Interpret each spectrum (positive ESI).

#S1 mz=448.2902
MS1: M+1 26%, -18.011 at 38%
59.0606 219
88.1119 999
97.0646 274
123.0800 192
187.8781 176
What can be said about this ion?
Fragments with one fitting formula: 123.0800 C8H11O+, 97.0646 C6H9O+, 88.1119 C5H14N+, 59.0606 C2H7N2+. RT 1700 s. CE 30.

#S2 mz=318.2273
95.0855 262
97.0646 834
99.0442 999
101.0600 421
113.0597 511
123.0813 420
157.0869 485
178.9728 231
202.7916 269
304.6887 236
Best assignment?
Best ion formula, uncertain: C16H32NO5+. The spectrum may be mixed. RT 1699 s. CE 30.
Peak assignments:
113.0597 C6H9O2+
101.0600 C5H9O2+
99.0442 C5H7O2+
97.0646 C6H9O+
95.0855 C7H11+

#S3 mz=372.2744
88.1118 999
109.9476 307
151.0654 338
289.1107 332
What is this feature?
The ion is C20H38NO5+. A better scan would help confirm this. The spectrum may be mixed. RT 1702 s. CE 30.
Peak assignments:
88.1118 C5H14N+

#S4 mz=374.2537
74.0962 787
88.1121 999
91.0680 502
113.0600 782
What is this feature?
Best ion formula, uncertain: C19H36NO6+. The spectrum may be mixed. RT 1703 s. CE 30.
Peak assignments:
113.0600 C6H9O2+
88.1121 C5H14N+
74.0962 C4H12N+

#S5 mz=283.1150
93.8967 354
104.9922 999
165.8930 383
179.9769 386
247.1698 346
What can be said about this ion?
Best ion formula, uncertain: C12H20NaO6+. This ion alone may not settle the call. Much of the strong signal is not assigned to this ion. The spectrum may be mixed. RT 1701 s. CE 30.

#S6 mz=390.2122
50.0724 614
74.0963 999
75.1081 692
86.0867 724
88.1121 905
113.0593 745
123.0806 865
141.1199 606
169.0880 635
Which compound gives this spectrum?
Best ion formula, uncertain: C18H32NO8+. A better scan would help confirm this. The spectrum may be mixed. RT 1698 s. CE 30.
Peak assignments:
169.0880 C12H11N+•
123.0806 C8H11O+
113.0593 C6H9O2+

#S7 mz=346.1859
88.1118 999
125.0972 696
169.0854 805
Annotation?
Best ion formula, uncertain: C16H28NO7+. The spectrum may be mixed. RT 1699 s. CE 30.
Peak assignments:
169.0854 C9H13O3+
88.1118 C5H14N+

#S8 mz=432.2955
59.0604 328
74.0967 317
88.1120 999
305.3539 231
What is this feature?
Best ion formula, uncertain: C22H42NO7+. A better scan would help confirm this. The spectrum may be mixed. RT 1701 s. CE 30.
Peak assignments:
88.1120 C5H14N+
74.0967 C4H12N+

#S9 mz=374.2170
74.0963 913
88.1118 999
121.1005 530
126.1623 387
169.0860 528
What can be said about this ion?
Best ion formula, uncertain: C18H32NO7+. A better scan would help confirm this. The spectrum may be mixed. RT 1698 s. CE 30.
Peak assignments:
169.0860 C9H13O3+
121.1005 C9H13+
88.1118 C5H14N+
74.0963 C4H12N+

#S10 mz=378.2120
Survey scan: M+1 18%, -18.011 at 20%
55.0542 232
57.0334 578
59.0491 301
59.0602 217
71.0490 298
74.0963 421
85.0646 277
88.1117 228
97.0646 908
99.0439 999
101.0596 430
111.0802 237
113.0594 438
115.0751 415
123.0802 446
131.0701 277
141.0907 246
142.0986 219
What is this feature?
The ion is C17H32NO8+. A better scan would help confirm this. RT 1700 s. CE 30.
Peak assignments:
141.0907 C8H13O2+
131.0701 C6H11O3+
123.0802 C8H11O+
115.0751 C6H11O2+
113.0594 C6H9O2+
111.0802 C7H11O+
101.0596 C5H9O2+
99.0439 C5H7O2+
97.0646 C6H9O+
85.0646 C5H9O+
71.0490 C4H7O+
59.0491 C3H7O+
57.0334 C3H5O+
55.0542 C4H7+

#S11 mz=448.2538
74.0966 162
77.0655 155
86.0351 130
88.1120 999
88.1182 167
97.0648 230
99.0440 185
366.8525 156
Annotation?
Fragments with one fitting formula: 99.0440 C5H7O2+, 97.0648 C6H9O+, 88.1120 C5H14N+, 74.0966 C4H12N+. The spectrum may be mixed. RT 1699 s. CE 30.

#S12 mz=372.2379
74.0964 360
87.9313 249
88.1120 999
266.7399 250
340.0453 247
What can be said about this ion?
Best ion formula, uncertain: C19H34NO6+. A better scan would help confirm this. The spectrum may be mixed. RT 1699 s. CE 30.
Peak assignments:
88.1120 C5H14N+
74.0964 C4H12N+

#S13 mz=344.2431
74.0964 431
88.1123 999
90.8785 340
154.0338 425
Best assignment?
Best ion formula, uncertain: C18H34NO5+. The spectrum may be mixed. RT 1702 s. CE 30.
Peak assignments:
88.1123 C5H14N+
74.0964 C4H12N+

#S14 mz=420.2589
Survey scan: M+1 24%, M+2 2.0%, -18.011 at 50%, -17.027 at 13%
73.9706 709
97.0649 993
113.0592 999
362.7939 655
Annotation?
C20H38NO8+; most likely C20H34O8 as [M+NH4]+. No structure assigned. A better scan would help confirm this. RT 1700 s. CE 30.
Peak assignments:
113.0592 C6H9O2+
97.0649 C6H9O+

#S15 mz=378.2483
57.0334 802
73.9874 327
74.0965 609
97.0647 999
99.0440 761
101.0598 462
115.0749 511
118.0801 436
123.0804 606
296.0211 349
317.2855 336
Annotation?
Best ion formula, uncertain: C18H36NO7+. The spectrum may be mixed. RT 1698 s. CE 30.
Peak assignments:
123.0804 C8H11O+
115.0749 C6H11O2+
101.0598 C5H9O2+
99.0440 C5H7O2+
97.0647 C6H9O+
57.0334 C3H5O+

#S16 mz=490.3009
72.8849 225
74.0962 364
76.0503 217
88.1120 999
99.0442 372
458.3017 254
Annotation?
Fragments with one fitting formula: 99.0442 C5H7O2+, 88.1120 C5H14N+, 74.0962 C4H12N+. The spectrum may be mixed. RT 1702 s. CE 30.

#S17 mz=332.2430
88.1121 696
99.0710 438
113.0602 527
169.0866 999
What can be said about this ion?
Best ion formula, uncertain: C17H34NO5+. A better scan would help confirm this. The spectrum may be mixed. RT 1700 s. CE 30.

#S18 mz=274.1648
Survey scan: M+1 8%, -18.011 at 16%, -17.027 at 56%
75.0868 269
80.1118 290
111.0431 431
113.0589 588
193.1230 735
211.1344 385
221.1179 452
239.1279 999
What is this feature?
The ion is C13H24NO5+. A better scan would help confirm this. RT 1700 s. CE 30.

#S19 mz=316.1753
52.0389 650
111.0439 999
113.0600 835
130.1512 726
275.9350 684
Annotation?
Best ion formula, uncertain: C15H26NO6+. The spectrum may be mixed. RT 1700 s. CE 30.

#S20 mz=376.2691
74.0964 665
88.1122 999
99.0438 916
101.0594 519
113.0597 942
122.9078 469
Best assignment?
Best ion formula, uncertain: C19H38NO6+. A better scan would help confirm this. The spectrum may be mixed. RT 1700 s. CE 30.
Peak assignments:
113.0597 C6H9O2+
101.0594 C5H9O2+
99.0438 C5H7O2+
88.1122 C5H14N+
74.0964 C4H12N+

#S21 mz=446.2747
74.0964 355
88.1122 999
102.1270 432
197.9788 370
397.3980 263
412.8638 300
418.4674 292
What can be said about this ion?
Best ion formula, uncertain: C22H40NO8+. A better scan would help confirm this. The spectrum may be mixed. RT 1703 s. CE 30.
Peak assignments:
102.1270 C6H16N+
88.1122 C5H14N+
74.0964 C4H12N+

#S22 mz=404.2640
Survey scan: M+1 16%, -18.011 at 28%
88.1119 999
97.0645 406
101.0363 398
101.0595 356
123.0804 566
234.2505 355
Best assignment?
Best ion formula, uncertain: C20H38NO7+. A better scan would help confirm this. RT 1698 s. CE 30.
Peak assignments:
123.0804 C8H11O+
101.0595 C5H9O2+
97.0645 C6H9O+
88.1119 C5H14N+

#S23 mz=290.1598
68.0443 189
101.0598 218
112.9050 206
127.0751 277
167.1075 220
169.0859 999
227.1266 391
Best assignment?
C13H24NO6+; most likely C13H20O6 as [M+NH4]+. No structure assigned. The spectrum may be mixed. RT 1703 s. CE 30.
Peak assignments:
227.1266 C12H19O4+ (loss of CH5NO2)
169.0859 C9H13O3+
127.0751 C7H11O2+
101.0598 C5H9O2+

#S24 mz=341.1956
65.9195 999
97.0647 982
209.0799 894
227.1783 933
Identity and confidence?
Best ion formula, uncertain: C18H29O6+. A better scan would help confirm this. The spectrum may be mixed. RT 1699 s. CE 30.
Peak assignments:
227.1783 C17H23+
209.0799 C11H13O4+
97.0647 C6H9O+

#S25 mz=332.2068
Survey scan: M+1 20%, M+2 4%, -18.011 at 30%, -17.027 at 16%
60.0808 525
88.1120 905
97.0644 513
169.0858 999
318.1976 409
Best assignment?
The ion is C16H30NO6+. A better scan would help confirm this. RT 1701 s. CE 30.
Peak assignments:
169.0858 C9H13O3+
97.0644 C6H9O+
88.1120 C5H14N+
60.0808 C3H10N+

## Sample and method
Organism or sample type: Caenorhabditis elegans
Instrument: Thermo Orbitrap ID-X Tribrid
Study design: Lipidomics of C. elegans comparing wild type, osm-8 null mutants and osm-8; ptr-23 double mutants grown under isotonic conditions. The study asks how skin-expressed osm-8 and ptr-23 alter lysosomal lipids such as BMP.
Sample metadata: time: day 1 adult; genotype: osm-8(dr170) ptr-23(dr180) double mutant; medium: NGM plates with OP50, 51 mM NaCl; method: positive mode lipidomics, C18; material: whole worms (day 1 adults)
Data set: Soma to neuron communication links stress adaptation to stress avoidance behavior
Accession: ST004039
